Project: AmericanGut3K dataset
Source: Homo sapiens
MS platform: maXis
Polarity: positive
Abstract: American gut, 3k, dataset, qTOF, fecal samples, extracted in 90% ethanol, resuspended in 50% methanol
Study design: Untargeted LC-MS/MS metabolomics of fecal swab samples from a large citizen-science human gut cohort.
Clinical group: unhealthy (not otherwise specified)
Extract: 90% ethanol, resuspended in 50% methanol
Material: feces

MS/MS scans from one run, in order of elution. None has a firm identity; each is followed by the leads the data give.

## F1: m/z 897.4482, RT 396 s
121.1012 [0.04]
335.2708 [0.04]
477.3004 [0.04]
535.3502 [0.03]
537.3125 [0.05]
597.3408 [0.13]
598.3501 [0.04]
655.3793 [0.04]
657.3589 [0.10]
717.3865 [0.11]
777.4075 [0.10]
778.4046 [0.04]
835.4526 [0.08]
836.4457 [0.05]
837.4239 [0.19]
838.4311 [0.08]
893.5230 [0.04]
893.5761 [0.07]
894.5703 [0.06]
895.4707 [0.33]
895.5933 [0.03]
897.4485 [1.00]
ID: Ion formula probably C43H70NaO18+. This scan alone may not settle the call.
Fragment ions: 897.4485 = C43H70NaO18+ precursor; 836.4457 = C42H69NaO15+•; 778.4046 = C39H63NaO14+•; 777.4075 = C41H61O14+ loss of C2H9NaO4; 657.3589 = C35H54NaO10+; 655.3793 = C36H56NaO9+; 121.1012 = C9H13+

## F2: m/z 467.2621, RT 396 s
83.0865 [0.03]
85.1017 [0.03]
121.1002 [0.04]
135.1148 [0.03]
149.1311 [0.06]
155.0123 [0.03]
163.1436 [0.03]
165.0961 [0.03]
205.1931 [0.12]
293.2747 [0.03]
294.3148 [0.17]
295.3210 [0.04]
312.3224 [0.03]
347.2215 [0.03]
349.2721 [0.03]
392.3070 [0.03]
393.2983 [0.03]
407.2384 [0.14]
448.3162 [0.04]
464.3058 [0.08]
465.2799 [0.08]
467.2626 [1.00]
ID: Ion formula probably C23H40NaO8+. This scan alone may not settle the call.

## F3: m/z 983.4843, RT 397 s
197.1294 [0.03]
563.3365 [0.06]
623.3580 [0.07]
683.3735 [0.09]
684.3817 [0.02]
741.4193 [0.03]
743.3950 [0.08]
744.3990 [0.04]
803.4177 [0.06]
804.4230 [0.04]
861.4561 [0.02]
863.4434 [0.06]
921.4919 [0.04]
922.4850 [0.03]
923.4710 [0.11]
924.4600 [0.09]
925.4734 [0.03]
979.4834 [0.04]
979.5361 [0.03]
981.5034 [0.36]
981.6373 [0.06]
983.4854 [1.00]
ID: Ion formula probably C47H76NaO20+. This scan alone may not settle the call.

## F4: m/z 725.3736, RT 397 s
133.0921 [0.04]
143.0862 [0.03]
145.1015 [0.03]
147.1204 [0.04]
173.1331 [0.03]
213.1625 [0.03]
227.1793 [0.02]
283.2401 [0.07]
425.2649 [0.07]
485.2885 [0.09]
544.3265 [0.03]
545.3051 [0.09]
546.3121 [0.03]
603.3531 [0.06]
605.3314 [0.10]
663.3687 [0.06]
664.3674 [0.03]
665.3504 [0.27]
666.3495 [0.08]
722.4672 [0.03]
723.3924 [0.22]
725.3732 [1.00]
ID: Ion formula probably C35H58NaO14+. This scan alone may not settle the call.
Fragment ions: 725.3732 = C35H58NaO14+ precursor; 663.3687 = C34H56NaO11+ loss of CH2O3; 603.3531 = C34H51O9+ loss of CH7NaO5; 545.3051 = C29H46NaO8+ loss of C6H12O6; 485.2885 = C27H42NaO6+; 425.2649 = C25H38NaO4+; 227.1793 = C17H23+; 213.1625 = C16H21+; 173.1331 = C13H17+; 145.1015 = C11H13+; 143.0862 = C11H11+

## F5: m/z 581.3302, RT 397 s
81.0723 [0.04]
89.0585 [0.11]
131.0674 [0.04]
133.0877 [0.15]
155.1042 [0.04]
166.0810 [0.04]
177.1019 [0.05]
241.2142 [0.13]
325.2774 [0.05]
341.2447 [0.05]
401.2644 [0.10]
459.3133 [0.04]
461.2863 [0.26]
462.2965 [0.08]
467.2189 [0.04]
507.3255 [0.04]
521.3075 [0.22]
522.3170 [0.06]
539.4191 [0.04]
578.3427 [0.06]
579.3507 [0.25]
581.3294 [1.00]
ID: Ion formula probably C31H49O10+. This scan alone may not settle the call.

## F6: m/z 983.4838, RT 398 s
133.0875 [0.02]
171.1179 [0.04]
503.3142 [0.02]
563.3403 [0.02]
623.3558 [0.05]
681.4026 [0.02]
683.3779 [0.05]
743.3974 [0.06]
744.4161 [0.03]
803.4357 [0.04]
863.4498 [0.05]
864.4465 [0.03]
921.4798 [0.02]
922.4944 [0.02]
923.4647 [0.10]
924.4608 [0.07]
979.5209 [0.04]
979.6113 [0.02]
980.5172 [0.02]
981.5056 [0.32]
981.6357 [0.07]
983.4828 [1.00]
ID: Ion formula probably C47H76NaO20+. This scan alone may not settle the call.

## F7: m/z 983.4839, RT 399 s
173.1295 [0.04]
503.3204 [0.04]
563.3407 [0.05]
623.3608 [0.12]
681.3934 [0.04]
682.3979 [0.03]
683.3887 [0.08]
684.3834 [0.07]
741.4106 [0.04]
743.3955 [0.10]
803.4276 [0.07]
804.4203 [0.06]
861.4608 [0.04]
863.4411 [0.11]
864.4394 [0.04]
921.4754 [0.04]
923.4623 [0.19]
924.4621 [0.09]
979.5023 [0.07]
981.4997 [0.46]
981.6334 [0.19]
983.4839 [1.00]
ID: Ion formula probably C47H76NaO20+. This scan alone may not settle the call.
Fragment ions: 983.4839 = C47H76NaO20+ precursor; 924.4621 = C45H73NaO18+•; 921.4754 = C46H74NaO17+ loss of CH2O3; 804.4203 = C41H65NaO14+•; 743.3955 = C39H60NaO12+; 741.4106 = C31H65O19+; 684.3834 = C37H57NaO10+•; 681.3934 = C38H58NaO9+

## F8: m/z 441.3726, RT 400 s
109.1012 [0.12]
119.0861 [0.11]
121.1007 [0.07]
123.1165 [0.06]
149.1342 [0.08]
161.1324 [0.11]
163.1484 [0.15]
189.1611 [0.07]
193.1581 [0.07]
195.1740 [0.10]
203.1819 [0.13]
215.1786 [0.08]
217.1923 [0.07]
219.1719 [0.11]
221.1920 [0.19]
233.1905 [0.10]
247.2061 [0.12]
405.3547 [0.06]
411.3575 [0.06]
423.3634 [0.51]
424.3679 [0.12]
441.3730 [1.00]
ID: Tentatively Soyaspongenol C, CC1(C)C=CC2(C)CCC3(C)C(=CCC4C5(C)CCC(O)C(C)(CO)C5CCC43C)C2C1 or a related isomer (C30H48O2, [M+H]+). Class: Prenol lipids.
Fragment ions: 441.3730 = C30H49O2+ precursor; 423.3634 = C30H47O+ loss of H2O; 247.2061 = C17H27O+ loss of C13H22O; 233.1905 = C16H25O+; 215.1786 = C16H23+; 195.1740 = C13H23O+; 193.1581 = C13H21O+; 163.1484 = C12H19+; 161.1324 = C12H17+; 123.1165 = C9H15+; 121.1007 = C9H13+; 119.0861 = C9H11+; 109.1012 = C8H13+
Candidates for C30H48O2 [M+H]+, with the chance of each: Soyaspongenol C, CC1(C)C=CC2(C)CCC3(C)C(=CCC4C5(C)CCC(O)C(C)(CO)C5CCC43C)C2C1 (0.27); CC1(C)CCC23CCC4(C)C(CCC5C6(C)CC(=O)CC(C)(C)C6CCC54C)C2C1OC3 (0.11); allobetulone, CC1(C)CCC23CCC4(C)C(CCC5C6(C)CCC(=O)C(C)(C)C6CCC54C)C2C1OC3 (0.08); not listed (0.54)

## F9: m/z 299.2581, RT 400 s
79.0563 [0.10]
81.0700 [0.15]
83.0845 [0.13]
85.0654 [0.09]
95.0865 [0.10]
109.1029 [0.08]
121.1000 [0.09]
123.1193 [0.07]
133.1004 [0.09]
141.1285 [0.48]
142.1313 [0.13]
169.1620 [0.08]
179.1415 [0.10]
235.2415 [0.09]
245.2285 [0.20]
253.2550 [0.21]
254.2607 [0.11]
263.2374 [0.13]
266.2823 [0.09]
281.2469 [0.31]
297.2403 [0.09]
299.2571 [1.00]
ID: The ion is C18H35O3+.

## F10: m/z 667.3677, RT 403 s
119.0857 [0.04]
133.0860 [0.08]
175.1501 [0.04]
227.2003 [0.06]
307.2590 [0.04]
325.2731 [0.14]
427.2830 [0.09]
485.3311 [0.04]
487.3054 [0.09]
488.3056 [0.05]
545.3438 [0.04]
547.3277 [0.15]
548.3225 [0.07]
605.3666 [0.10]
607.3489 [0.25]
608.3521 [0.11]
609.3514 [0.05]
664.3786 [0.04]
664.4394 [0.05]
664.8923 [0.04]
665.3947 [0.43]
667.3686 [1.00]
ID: Losses from the precursor: C6H12O6 to 487.3054. Low-mass fragments fit 119.0857 C9H11+. Formula: undetermined. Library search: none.

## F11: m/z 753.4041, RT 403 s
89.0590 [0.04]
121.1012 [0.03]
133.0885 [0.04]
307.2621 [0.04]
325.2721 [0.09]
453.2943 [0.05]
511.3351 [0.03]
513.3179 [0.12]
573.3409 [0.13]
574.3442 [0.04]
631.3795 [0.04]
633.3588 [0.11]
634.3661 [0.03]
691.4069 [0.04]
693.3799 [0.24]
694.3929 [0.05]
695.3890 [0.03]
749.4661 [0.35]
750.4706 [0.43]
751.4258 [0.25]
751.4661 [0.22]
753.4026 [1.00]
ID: Losses from the precursor: C2H4O2 to 693.3799, C6H12O6 to 573.3409. Low-mass fragments fit 121.1012 C9H13+, 89.0590 C4H9O2+. Formula: undetermined. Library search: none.

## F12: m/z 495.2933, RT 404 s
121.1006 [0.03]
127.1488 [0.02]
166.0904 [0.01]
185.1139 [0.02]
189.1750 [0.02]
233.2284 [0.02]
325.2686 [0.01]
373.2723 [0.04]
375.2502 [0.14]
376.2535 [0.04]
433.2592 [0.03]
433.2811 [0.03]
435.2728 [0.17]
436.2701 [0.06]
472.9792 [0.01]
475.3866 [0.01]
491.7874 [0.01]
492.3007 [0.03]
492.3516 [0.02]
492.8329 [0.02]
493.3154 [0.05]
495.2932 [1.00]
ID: Ion formula probably C25H44NaO8+.
Fragment ions: 495.2932 = C25H44NaO8+ precursor; 433.2811 = C22H41O8+ loss of C3H3Na; 325.2686 = C18H38NaO3+ loss of C7H6O5; 185.1139 = C8H18NaO3+; 127.1488 = C9H19+; 121.1006 = C9H13+

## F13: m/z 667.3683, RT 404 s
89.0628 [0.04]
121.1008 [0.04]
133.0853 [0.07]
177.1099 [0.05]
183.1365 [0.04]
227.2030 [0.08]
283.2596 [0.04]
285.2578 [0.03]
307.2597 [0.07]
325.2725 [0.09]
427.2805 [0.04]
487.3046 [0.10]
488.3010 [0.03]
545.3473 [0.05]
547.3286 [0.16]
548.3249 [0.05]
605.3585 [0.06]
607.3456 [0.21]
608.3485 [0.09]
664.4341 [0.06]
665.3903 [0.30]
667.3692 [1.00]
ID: Losses from the precursor: C2H4O2 to 607.3456, C6H12O6 to 487.3046. Low-mass fragments fit 121.1008 C9H13+. Formula: undetermined. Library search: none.

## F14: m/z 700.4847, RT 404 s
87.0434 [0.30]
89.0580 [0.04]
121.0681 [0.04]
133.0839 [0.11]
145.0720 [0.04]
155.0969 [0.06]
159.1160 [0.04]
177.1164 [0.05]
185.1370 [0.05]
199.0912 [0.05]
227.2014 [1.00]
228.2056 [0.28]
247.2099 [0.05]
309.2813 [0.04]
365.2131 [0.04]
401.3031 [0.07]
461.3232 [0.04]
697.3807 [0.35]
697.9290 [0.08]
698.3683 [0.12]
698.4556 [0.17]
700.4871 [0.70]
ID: Tentatively CCCCCCCCCCCC(=O)OCCOCCOCCOCCOCCOCCOCCOCCOCCOCCOC(C)=O or a related isomer (C34H66O13, [M+NH4]+). This scan alone may not settle the call.
Fragment ions: 700.4871 = C34H70NO13+ precursor; 227.2014 = C14H27O2+; 159.1160 = C12H15+; 87.0434 = C4H7O2+
Candidates for C34H66O13 [M+NH4]+, with the chance of each: CCCCCCCCCCCC(=O)OCCOCCOCCOCCOCCOCCOCCOCCOCCOCCOC(C)=O (0.69); CCCCCCCCCCCC(=O)OCCOCCOCCOCCOCCOCCOCCOCCOCCOCCC(=O)OC (0.03); not listed (0.28)

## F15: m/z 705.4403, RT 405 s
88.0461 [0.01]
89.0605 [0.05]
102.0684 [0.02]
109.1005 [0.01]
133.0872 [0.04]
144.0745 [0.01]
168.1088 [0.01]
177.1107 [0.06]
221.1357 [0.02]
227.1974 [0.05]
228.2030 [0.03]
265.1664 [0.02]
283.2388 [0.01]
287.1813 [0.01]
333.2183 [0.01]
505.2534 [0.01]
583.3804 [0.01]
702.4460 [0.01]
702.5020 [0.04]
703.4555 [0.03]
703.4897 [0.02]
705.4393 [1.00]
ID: The ion is C34H66NaO13+. This scan alone may not settle the call.

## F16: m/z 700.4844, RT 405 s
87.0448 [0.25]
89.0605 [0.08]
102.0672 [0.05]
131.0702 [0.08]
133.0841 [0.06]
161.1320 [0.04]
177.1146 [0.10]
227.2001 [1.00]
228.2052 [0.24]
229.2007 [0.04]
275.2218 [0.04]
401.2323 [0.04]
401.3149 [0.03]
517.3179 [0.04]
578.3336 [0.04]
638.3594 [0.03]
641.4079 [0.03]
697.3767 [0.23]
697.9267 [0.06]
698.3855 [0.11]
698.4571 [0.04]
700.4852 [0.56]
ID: [M+NH4]+ of C34H66O13; probably CCCCCCCCCCCC(=O)OCCOCCOCCOCCOCCOCCOCCOCCOCCOCCOC(C)=O or a near isomer. Class: Fatty Acyls.
Fragment ions: 700.4852 = C34H70NO13+ precursor; 275.2218 = C15H31O4+; 227.2001 = C14H27O2+; 177.1146 = C11H15NO+•; 161.1320 = C12H17+; 131.0702 = C6H11O3+; 89.0605 = C4H9O2+; 87.0448 = C4H7O2+
Candidates for C34H66O13 [M+NH4]+, with the chance of each: CCCCCCCCCCCC(=O)OCCOCCOCCOCCOCCOCCOCCOCCOCCOCCOC(C)=O (0.74); not listed (0.26)

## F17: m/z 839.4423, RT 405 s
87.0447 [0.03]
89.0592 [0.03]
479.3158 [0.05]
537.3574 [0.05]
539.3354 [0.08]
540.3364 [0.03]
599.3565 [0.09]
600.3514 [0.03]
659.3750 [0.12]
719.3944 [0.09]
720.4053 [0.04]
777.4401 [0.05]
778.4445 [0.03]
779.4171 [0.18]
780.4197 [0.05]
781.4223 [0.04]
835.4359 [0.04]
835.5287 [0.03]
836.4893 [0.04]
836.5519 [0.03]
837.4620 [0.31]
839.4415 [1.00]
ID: Ion formula probably C41H68NaO16+. This scan alone may not settle the call.
Fragment ions: 839.4415 = C41H68NaO16+ precursor; 779.4171 = C39H64NaO14+ loss of C2H4O2; 778.4445 = C40H67NaO13+•; 777.4401 = C40H66NaO13+ loss of CH2O3; 659.3750 = C35H56NaO10+ loss of C6H12O6; 600.3514 = C31H52O11+•; 599.3565 = C33H52NaO8+; 539.3354 = C31H48NaO6+; 89.0592 = C4H9O2+; 87.0447 = C4H7O2+

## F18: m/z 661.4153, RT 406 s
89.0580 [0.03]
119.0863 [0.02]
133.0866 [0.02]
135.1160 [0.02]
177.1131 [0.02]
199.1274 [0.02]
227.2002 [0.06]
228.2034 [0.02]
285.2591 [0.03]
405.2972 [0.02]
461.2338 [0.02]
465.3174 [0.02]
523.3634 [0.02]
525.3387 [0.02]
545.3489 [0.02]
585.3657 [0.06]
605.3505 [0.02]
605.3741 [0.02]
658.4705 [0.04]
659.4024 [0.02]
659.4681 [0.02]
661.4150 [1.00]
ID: Ion formula probably C34H61O12+. This scan alone may not settle the call.

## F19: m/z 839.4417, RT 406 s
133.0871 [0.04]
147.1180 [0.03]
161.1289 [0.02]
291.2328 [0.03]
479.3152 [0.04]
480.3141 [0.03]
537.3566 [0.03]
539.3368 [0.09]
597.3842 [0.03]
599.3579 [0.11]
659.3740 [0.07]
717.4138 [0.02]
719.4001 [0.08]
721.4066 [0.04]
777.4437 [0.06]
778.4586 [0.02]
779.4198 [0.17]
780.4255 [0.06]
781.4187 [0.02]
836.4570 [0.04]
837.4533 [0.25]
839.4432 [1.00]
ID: Ion formula probably C41H68NaO16+. This scan alone may not settle the call.

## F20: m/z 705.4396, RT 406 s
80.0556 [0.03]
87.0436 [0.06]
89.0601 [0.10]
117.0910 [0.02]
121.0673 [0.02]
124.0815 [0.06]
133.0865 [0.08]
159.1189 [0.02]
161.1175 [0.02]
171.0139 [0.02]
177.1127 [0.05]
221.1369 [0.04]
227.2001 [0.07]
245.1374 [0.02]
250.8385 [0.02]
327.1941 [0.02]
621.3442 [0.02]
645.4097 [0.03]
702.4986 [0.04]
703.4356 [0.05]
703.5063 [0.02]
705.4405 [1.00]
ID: Likely formula C34H66O13 ([M+Na]+, ion C34H66NaO13+). This scan alone may not settle the call.
Fragment ions: 705.4405 = C34H66NaO13+ precursor; 621.3442 = C28H54NaO13+ loss of C6H12; 245.1374 = C12H21O5+; 227.2001 = C14H27O2+; 221.1369 = C10H21O5+; 177.1127 = C8H17O4+; 171.0139 = C3H7O8+; 161.1175 = C8H17O3+; 117.0910 = C6H13O2+; 89.0601 = C4H9O2+; 87.0436 = C4H7O2+
Candidates for C34H66O13 [M+Na]+, with the chance of each: CCCCCCCCCCCCCC(=O)OCCOCCOCCOCCOCCOCCOCCOCCOCCOCC(=O)O (in silico) (0.17); not listed (0.83)

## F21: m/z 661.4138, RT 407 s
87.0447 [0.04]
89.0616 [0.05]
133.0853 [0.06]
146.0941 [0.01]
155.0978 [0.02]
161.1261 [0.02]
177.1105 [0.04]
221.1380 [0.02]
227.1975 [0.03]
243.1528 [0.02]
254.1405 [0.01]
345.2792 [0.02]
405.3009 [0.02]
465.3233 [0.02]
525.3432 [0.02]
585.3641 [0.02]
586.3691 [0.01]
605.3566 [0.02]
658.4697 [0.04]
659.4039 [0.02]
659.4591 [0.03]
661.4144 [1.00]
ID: The ion is C32H62NaO12+. This scan alone may not settle the call.

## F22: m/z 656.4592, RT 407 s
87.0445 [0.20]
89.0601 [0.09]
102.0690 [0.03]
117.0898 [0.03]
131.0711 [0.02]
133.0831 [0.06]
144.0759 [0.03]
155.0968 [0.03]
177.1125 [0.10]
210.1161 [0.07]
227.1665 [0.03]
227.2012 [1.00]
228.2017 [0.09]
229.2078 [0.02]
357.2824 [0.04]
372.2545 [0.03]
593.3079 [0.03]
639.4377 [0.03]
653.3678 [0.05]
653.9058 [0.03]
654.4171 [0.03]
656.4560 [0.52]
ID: Ion formula probably C32H66NO12+. This scan alone may not settle the call.
Fragment ions: 656.4560 = C32H66NO12+ precursor; 227.2012 = C14H27O2+; 177.1125 = C8H17O4+; 89.0601 = C4H9O2+; 87.0445 = C4H7O2+
